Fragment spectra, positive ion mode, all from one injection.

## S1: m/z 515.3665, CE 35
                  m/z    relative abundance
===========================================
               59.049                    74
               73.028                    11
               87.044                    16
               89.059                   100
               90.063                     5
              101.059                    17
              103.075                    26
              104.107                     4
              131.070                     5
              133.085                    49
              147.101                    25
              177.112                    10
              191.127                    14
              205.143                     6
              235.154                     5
No annotation. The spectrum may be mixed. RT = 8.9 min

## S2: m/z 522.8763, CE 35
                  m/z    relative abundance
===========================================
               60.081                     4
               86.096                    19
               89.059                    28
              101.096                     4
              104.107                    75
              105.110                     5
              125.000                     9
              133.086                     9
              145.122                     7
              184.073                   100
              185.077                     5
Unknown. The spectrum may be mixed. RT = 9.4 min

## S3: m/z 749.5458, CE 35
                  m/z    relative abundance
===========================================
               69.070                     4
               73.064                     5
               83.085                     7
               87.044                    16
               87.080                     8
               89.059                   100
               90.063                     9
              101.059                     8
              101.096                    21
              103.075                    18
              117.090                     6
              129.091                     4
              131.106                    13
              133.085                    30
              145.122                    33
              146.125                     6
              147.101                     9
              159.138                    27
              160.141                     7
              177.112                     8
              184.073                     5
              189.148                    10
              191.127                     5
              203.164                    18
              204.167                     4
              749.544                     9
C36H78NO14+; most likely C36H74O14 as [M+NH4]+. No structure assigned. The selected precursor is its M+1 isotope peak. Confidence 0.76. RT = 9.3 min

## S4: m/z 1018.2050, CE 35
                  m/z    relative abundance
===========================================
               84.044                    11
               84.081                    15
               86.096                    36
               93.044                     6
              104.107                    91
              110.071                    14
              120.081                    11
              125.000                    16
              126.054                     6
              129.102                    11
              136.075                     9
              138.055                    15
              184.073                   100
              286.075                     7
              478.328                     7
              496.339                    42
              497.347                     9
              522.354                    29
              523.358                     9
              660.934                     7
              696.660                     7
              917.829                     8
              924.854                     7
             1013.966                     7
Not annotated. RT = 8.8 min

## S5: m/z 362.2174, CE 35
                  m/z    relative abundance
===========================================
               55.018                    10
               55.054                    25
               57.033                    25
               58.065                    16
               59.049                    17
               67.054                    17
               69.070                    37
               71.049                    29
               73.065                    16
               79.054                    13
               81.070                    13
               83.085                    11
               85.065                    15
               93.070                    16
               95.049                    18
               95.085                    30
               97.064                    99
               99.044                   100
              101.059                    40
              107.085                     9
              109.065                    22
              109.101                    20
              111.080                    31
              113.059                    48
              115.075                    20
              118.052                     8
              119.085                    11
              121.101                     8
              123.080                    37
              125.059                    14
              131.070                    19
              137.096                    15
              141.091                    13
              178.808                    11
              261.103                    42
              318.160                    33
Peaks explained: 113.059 C6H9O2+, 99.044 C5H7O2+, 97.064 C6H9O+. Best ion formula, uncertain: C17H32NO7+. Confidence 0.85. RT = 9.1 min.
Structure candidates for C17H28O7 [M+NH4]+, most likely first: Monic acid A, CC(=CC(=O)O)CC1OCC(CC2OC2C(C)C(C)O)C(O)C1O: 0.15; none of these: 0.85

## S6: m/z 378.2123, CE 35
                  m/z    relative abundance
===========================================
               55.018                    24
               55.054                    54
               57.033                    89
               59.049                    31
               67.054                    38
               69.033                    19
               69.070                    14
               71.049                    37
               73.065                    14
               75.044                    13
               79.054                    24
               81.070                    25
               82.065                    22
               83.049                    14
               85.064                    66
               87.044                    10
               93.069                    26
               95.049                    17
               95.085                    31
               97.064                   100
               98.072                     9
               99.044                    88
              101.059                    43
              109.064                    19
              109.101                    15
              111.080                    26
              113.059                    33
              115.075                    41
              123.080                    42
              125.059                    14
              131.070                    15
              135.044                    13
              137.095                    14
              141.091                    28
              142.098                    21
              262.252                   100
Fragments: 99.044 C5H7O2+, 97.064 C6H9O+, 57.033 C3H5O+. Composition C17H32NO8+; not identified further. Confidence 0.91. RT = 9.2 min

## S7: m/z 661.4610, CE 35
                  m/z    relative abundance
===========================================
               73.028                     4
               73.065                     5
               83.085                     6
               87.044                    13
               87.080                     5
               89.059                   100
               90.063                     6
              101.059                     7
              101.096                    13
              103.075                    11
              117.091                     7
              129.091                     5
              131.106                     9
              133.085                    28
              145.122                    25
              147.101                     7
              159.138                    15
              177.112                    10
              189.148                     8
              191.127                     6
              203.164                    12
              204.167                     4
Not annotated. The spectrum may be mixed. RT = 9.4 min

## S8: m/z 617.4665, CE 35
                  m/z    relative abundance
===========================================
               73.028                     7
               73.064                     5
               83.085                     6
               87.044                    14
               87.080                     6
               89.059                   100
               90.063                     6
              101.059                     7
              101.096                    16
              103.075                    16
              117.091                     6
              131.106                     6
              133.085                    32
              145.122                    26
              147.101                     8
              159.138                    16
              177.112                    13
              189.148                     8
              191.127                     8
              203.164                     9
C30H66NO11+; most likely C30H62O11 as [M+NH4]+. No structure assigned. Class: Organooxygen compounds. The selected precursor is its M+1 isotope peak. Confidence 0.90. The spectrum may be mixed. RT = 9.4 min

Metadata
Organism: Homo sapiens
Mass spectrometer: Thermo Orbitrap Fusion Lumos Tribrid
Method: reversed-phase positive
Treatment: CD19 CAR T cell therapy
Material: bone marrow serum
Time: day 28 after CAR T infusion
Clinical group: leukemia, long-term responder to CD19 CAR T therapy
Sample metadata: outcome: Long-term responders
Data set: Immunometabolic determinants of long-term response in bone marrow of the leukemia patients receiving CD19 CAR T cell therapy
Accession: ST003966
